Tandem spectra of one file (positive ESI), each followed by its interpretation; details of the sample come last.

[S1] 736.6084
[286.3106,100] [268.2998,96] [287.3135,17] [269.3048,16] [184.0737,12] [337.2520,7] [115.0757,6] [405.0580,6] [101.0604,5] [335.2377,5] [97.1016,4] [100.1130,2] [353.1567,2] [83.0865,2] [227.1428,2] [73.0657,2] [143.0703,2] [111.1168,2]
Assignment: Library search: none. Formula candidates: C44H82NO7+ 0.62. The first would be C44H81NO7 as [M+H]+. If C44H82NO7+: assigned ions: 337.2520 C24H33O+, 335.2377 C24H31O+, 286.3106 C18H40NO+, 268.2998 C18H38N+, 115.0757 C6H11O2+, 101.0604 C5H9O2+, 97.1016 C7H13+. tR 693 s.

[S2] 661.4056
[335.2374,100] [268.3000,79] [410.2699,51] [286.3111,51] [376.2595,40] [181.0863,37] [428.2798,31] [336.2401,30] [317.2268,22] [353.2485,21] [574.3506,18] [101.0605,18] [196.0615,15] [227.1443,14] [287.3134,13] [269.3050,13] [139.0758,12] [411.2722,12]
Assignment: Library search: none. No confident formula. Low-mass fragments fit 101.0605 C5H9O2+. tR 690 s.

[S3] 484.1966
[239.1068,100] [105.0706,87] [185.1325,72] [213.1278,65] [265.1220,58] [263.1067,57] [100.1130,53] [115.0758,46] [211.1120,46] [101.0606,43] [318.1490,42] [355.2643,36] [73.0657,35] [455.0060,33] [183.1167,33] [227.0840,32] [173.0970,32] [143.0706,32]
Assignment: C26H30NO8+; most likely C26H29NO8 as [M+H]+. No structure assigned. (p = 0.90). tR 692 s.
Annotated peaks: 318.1490: C21H20NO2+ (loss of C5H10O6); 265.1220: C18H17O2+; 263.1067: C18H15O2+; 239.1068: C16H15O2+; 213.1278: C15H17O+; 211.1120: C15H15O+; 185.1325: C14H17+; 183.1167: C14H15+; 173.0970: C12H13O+; 115.0758: C6H11O2+; 105.0706: C8H9+; 101.0606: C5H9O2+; 100.1130: C6H14N+; 73.0657: C4H9O+

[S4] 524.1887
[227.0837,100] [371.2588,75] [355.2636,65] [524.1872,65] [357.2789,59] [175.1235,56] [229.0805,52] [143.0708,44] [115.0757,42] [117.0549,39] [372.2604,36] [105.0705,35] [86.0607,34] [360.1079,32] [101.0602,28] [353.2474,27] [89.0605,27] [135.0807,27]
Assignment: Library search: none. No confident formula. Low-mass fragments fit 117.0549 C5H9O3+, 105.0705 C8H9+, 89.0605 C4H9O2+, 86.0607 C4H8NO+. tR 690 s.

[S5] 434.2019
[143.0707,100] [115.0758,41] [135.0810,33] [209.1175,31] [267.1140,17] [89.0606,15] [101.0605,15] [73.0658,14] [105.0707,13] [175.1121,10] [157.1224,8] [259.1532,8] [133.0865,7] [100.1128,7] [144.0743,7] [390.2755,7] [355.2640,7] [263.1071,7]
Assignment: Best ion formula, uncertain: C19H32NO10+. (p = 0.72). tR 689 s.
Annotated peaks: 209.1175: C12H17O3+; 175.1121: C12H15O+; 157.1224: C9H17O2+; 135.0810: C9H11O+; 133.0865: C6H13O3+; 115.0758: C6H11O2+; 105.0707: C8H9+; 101.0605: C5H9O2+; 89.0606: C4H9O2+; 73.0658: C4H9O+

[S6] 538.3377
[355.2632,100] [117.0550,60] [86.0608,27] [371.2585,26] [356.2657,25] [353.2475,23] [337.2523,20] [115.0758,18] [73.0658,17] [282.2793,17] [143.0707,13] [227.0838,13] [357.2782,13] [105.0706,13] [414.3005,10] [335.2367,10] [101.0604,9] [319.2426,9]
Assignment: Best ion formula, uncertain: C29H48NO8+. Another ion of the same compound would help confirm this. (p = 0.58). tR 691 s.
Annotated peaks: 414.3005: C26H40NO3+ (loss of C3H8O5); 371.2585: C24H35O3+ (loss of C5H13NO5); 357.2782: C24H37O2+ (loss of C5H11NO6); 355.2632: C24H35O2+ (loss of C5H13NO6); 282.2793: C18H36NO+; 117.0550: C5H9O3+; 115.0758: C6H11O2+; 105.0706: C8H9+; 101.0604: C5H9O2+; 86.0608: C4H8NO+; 73.0658: C4H9O+

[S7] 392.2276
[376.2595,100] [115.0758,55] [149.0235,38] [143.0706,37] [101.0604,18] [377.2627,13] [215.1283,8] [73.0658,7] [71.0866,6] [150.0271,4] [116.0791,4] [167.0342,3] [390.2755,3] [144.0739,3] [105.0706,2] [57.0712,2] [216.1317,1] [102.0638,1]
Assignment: C18H34NO8+; most likely C18H30O8 as [M+NH4]+. No structure assigned. (p = 0.95). tR 690 s.
Annotated peaks: 215.1283: C11H19O4+ (loss of C7H15NO4); 149.0235: C8H5O3+; 115.0758: C6H11O2+; 101.0604: C5H9O2+; 73.0658: C4H9O+; 71.0866: C5H11+

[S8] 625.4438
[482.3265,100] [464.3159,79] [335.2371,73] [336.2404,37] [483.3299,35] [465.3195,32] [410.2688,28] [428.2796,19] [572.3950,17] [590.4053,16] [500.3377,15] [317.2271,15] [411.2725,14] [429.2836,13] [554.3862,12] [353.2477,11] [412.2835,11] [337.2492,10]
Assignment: C34H61N2O8+; most likely C34H57NO8 as [M+NH4]+. No structure assigned. Likely class: Steroids and steroid derivatives. (p = 0.87). tR 694 s.
Annotated peaks: 590.4053: C34H56NO7+ (loss of H2O + NH3); 572.3950: C34H54NO6+ (loss of 2 H2O + NH3); 554.3862: C34H52NO5+ (loss of H9NO3); 500.3377: C27H48O8+•; 482.3265: C27H46O7+•; 464.3159: C27H44O6+•; 429.2836: C23H41O7+ (loss of C11H20N2O); 428.2796: C23H40O7+•; 412.2835: C23H40O6+•; 411.2725: C18H39N2O8+; 410.2688: C23H38O6+•; 337.2492: C19H33N2O3+; 335.2371: C24H31O+; 317.2271: C24H29+

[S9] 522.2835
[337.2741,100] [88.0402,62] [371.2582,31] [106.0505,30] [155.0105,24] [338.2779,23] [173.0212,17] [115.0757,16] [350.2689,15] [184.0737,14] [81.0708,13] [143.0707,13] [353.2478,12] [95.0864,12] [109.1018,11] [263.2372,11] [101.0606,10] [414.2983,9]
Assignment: Likely the lipid LPS 18:2 (C24H44NO9P, [M+H]+). (p = 0.71). tR 696 s.
Annotated peaks: 371.2582: C17H40O6P+ (loss of C7H5NO3); 353.2478: C17H38O5P+ (loss of C7H7NO4); 350.2689: C21H36NO3+ (loss of C3H9O6P); 337.2741: C21H37O3+ (loss of C3H8NO6P); 263.2372: C18H31O+; 184.0737: C5H15NO4P+; 173.0212: C3H10O6P+; 155.0105: C3H8O5P+; 115.0757: C6H11O2+; 109.1018: C8H13+; 106.0505: C3H8NO3+; 101.0606: C5H9O2+; 95.0864: C7H11+; 88.0402: C3H6NO2+; 81.0708: C6H9+

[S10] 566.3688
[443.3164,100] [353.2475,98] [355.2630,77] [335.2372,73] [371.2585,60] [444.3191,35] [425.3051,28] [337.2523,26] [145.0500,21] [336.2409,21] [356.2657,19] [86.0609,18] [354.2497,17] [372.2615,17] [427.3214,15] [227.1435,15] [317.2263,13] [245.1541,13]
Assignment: Best ion formula, uncertain: C31H52NO8+. (p = 0.52). tR 695 s.
Annotated peaks: 443.3164: C28H43O4+ (loss of C3H9NO4); 427.3214: C28H43O3+ (loss of C3H9NO5); 425.3051: C28H41O3+ (loss of C3H11NO5); 371.2585: C24H35O3+ (loss of C7H17NO5); 355.2630: C24H35O2+; 245.1541: C16H21O2+; 227.1435: C16H19O+; 145.0500: C6H9O4+

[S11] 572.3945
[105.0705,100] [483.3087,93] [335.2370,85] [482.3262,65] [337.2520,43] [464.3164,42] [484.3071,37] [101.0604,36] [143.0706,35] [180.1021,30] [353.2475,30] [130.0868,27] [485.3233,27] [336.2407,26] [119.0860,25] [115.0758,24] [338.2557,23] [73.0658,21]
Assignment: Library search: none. No confident formula. Low-mass fragments fit 119.0860 C9H11+, 105.0705 C8H9+, 101.0604 C5H9O2+, 73.0658 C4H9O+. tR 695 s.

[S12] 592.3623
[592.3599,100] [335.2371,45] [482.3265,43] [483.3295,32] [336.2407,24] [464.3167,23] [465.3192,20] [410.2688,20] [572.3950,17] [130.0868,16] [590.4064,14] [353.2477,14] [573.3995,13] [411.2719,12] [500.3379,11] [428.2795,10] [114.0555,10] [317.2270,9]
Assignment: C34H51NNaO6+; most likely C34H51NO6 as [M+Na]+. No structure assigned. Another ion of the same compound would help confirm this. (p = 0.89). tR 696 s.
Annotated peaks: 592.3599: precursor; 465.3192: C25H46NaO6+ (loss of C9H5N); 411.2719: C21H40NaO6+ (loss of C13H11N); 336.2407: C16H34NO6+; 130.0868: C6H12NO2+; 114.0555: C5H8NO2+

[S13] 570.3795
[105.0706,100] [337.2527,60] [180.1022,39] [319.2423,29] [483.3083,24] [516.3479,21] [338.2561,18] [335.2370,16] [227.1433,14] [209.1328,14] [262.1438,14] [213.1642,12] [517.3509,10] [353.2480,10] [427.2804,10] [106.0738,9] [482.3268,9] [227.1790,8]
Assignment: Tentatively COC(=O)C(Cc1ccccc1)NC(=O)CCC(C)C1CCC2C3C(O)CC4CC(O)CCC4(C)C3CC(O)C12C or a related isomer (C34H51NO6, [M+H]+). (p = 0.51). tR 696 s.
Possible structures for C34H51NO6 [M+H]+ (probability): COC(=O)C(Cc1ccccc1)NC(=O)CCC(C)C1CCC2C3C(O)CC4CC(O)CCC4(C)C3CC(O)C12C: 14%; CC(CCC(=O)NCC(=O)OCCc1ccccc1)C1CCC2C3C(O)CC4CC(O)CCC4(C)C3CC(O)C12C (in silico): 7%; other: 79%
Annotated peaks: 516.3479: C34H46NO3+ (loss of 3 H2O); 482.3268: C30H44NO4+ (loss of C4H8O2); 353.2480: C24H33O2+; 337.2527: C24H33O+; 335.2370: C24H31O+; 319.2423: C24H31+; 262.1438: C15H20NO3+; 227.1790: C17H23+; 227.1433: C16H19O+; 213.1642: C16H21+; 209.1328: C16H17+; 180.1022: C10H14NO2+; 105.0706: C8H9+

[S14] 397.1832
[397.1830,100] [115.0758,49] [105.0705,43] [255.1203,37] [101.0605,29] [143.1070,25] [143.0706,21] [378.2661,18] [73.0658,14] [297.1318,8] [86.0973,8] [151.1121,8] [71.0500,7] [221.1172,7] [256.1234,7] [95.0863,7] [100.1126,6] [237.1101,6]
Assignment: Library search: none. No confident formula. Low-mass fragments fit 105.0705 C8H9+, 101.0605 C5H9O2+, 100.1126 C6H14N+, 95.0863 C7H11+, 86.0973 C5H12N+, 73.0658 C4H9O+, 71.0500 C4H7O+. tR 691 s.

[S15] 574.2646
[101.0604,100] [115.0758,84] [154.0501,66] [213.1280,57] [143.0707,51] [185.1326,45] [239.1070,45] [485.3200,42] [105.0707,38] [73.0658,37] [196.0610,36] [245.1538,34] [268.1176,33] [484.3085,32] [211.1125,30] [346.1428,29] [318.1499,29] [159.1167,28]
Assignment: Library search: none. Formula candidates: C30H40NO10+ 0.27. Low-mass fragments fit 159.1167 C12H15+, 105.0707 C8H9+, 101.0604 C5H9O2+, 73.0658 C4H9O+. tR 691 s.

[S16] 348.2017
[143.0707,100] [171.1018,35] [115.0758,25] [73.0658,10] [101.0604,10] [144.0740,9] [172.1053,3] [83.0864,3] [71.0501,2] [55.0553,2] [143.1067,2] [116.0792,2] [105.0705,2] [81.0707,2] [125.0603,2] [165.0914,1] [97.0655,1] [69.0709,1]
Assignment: C16H30NO7+; most likely C16H26O7 as [M+NH4]+. No structure assigned. (p = 0.88). tR 695 s.
Annotated peaks: 171.1018: C9H15O3+ (loss of C7H15NO4); 115.0758: C6H11O2+; 101.0604: C5H9O2+; 73.0658: C4H9O+

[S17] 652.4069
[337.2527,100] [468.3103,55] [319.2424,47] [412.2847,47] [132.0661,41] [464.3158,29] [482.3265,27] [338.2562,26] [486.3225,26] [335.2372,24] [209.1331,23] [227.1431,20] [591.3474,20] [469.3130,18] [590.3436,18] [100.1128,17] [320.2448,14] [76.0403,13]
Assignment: Best ion formula, uncertain: C35H58NO10+. (p = 0.86). tR 693 s.
Annotated peaks: 590.3436: C33H50O9+•; 486.3225: C29H44NO5+ (loss of C6H14O5); 482.3265: C27H46O7+•; 468.3103: C26H44O7+•; 464.3158: C27H44O6+•; 412.2847: C26H38NO3+; 337.2527: C24H33O+; 335.2372: C24H31O+; 319.2424: C24H31+; 227.1431: C16H19O+; 209.1331: C16H17+; 132.0661: C5H10NO3+; 100.1128: C6H14N+; 76.0403: C2H6NO2+

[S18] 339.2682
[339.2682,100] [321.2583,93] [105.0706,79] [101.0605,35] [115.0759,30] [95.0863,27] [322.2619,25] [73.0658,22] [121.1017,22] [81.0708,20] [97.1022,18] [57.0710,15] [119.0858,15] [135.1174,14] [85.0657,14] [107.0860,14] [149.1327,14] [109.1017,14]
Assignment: Best ion formula, uncertain: C24H35O+. (p = 0.88). tR 694 s.
Annotated peaks: 339.2682: precursor; 321.2583: C24H33+ (loss of H2O); 149.1327: C11H17+ (loss of C13H18O); 135.1174: C10H15+; 121.1017: C9H13+; 119.0858: C9H11+; 109.1017: C8H13+; 107.0860: C8H11+; 105.0706: C8H9+; 97.1022: C7H13+; 95.0863: C7H11+; 85.0657: C5H9O+; 81.0708: C6H9+; 73.0658: C4H9O+; 57.0710: C4H9+

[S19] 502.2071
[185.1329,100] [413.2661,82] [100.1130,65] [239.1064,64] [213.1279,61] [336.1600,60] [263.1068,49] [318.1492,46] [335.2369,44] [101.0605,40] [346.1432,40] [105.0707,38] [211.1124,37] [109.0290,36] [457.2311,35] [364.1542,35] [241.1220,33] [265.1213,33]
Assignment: C26H32NO9+; most likely C26H31NO9 as [M+H]+. No structure assigned. This scan alone may not settle the call. (p = 0.86). tR 693 s.
Annotated peaks: 364.1542: C22H22NO4+ (loss of C4H10O5); 346.1432: C19H22O6+•; 336.1600: C21H22NO3+ (loss of C5H10O6); 318.1492: C21H20NO2+ (loss of C5H12O7); 263.1068: C18H15O2+; 241.1220: C16H17O2+; 239.1064: C16H15O2+; 213.1279: C15H17O+; 211.1124: C15H15O+; 185.1329: C14H17+; 109.0290: C6H5O2+; 105.0707: C8H9+; 101.0605: C5H9O2+; 100.1130: C6H14N+

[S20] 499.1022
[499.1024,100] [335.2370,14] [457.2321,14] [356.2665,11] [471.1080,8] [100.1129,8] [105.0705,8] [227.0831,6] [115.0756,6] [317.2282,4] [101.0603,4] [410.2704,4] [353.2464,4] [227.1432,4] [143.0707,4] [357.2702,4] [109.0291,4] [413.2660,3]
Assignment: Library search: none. No confident formula. Precursor loses CO to 471.1080. Low-mass fragments fit 105.0705 C8H9+, 101.0603 C5H9O2+, 100.1129 C6H14N+. tR 692 s.

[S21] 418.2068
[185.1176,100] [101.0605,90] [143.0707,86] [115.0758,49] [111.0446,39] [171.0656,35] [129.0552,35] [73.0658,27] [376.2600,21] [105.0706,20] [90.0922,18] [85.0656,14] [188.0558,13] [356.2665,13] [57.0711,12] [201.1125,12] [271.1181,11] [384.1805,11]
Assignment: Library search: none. Formula candidates: C19H32NO9+ 0.55. If C19H32NO9+: assigned ions: 271.1181 C13H19O6+, 201.1125 C10H17O4+, 188.0558 C7H10NO5+, 185.1176 C10H17O3+, 171.0656 C8H11O4+, 129.0552 C6H9O3+, 115.0758 C6H11O2+, 111.0446 C6H7O2+, 105.0706 C8H9+, 101.0605 C5H9O2+, 85.0656 C5H9O+, 73.0658 C4H9O+, 57.0711 C4H9+. tR 690 s.

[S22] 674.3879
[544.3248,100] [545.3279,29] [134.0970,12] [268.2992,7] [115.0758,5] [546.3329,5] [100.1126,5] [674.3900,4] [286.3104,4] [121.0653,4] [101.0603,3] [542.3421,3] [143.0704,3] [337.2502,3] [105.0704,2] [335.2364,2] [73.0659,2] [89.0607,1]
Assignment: Best ion formula, uncertain: C35H57NNaO10+. Another ion of the same compound would help confirm this. (p = 0.84). tR 693 s.
Annotated peaks: 674.3900: precursor; 544.3248: C29H47NNaO7+ (loss of C6H10O3); 286.3104: C18H40NO+; 268.2992: C18H38N+; 134.0970: C9H12N+; 121.0653: C8H9O+; 115.0758: C6H11O2+; 100.1126: C6H14N+

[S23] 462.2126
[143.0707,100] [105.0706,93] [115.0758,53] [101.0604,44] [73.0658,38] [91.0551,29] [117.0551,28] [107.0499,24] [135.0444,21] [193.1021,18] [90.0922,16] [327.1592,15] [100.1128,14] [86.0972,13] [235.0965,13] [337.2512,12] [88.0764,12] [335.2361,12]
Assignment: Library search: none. Formula candidates: C24H32NO8+ 0.62. If C24H32NO8+: fragment formulas: 327.1592 C20H23O4+, 235.0965 C13H15O4+, 193.1021 C15H13+, 135.0444 C8H7O2+, 117.0551 C5H9O3+, 115.0758 C6H11O2+, 107.0499 C7H7O+, 105.0706 C8H9+, 101.0604 C5H9O2+, 91.0551 C7H7+, 73.0658 C4H9O+. tR 694 s.

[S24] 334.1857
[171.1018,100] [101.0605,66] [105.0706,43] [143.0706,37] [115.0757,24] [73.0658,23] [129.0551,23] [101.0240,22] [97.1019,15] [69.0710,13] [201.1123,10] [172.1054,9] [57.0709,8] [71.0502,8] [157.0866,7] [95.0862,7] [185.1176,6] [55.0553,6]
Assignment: C15H28NO7+; most likely C15H24O7 as [M+NH4]+. No structure assigned. This scan alone may not settle the call. (p = 0.76). tR 690 s.
Annotated peaks: 201.1123: C10H17O4+ (loss of C5H11NO3); 185.1176: C10H17O3+ (loss of C5H11NO4); 171.1018: C9H15O3+ (loss of C6H13NO4); 157.0866: C8H13O3+ (loss of C7H15NO4); 129.0551: C6H9O3+; 115.0757: C6H11O2+; 105.0706: C8H9+; 101.0605: C5H9O2+; 101.0240: C4H5O3+; 97.1019: C7H13+; 95.0862: C7H11+; 73.0658: C4H9O+; 71.0502: C4H7O+; 69.0710: C5H9+; 57.0709: C4H9+; 55.0553: C4H7+

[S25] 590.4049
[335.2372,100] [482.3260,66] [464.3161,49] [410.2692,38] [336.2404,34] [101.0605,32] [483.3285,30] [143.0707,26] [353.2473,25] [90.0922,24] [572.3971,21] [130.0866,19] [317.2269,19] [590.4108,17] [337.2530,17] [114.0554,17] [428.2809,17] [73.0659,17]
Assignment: Best ion formula, uncertain: C34H56NO7+. (p = 0.51). tR 691 s.
Annotated peaks: 590.4108: precursor; 572.3971: C34H54NO6+ (loss of H2O); 482.3260: C27H46O7+•; 464.3161: C27H44O6+•; 428.2809: C26H38NO4+ (loss of C8H18O3); 410.2692: C23H38O6+•; 353.2473: C24H33O2+; 337.2530: C24H33O+; 317.2269: C24H29+; 130.0866: C6H12NO2+; 114.0554: C5H8NO2+; 101.0605: C5H9O2+; 90.0922: C4H12NO+; 73.0659: C4H9O+

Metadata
Sample origin: Fusarium fujikuroi
MS platform: Q Exactive
Sample: treatment: conditioned medium of R. solanacearum ΔrmyA mutant (no ralsolamycin); medium: high-nitrogen ICI medium (60 mM NH4NO3); material: culture extract
Dataset: Fusarium
Tags: Co-Culture 10% ICI 100% ICI
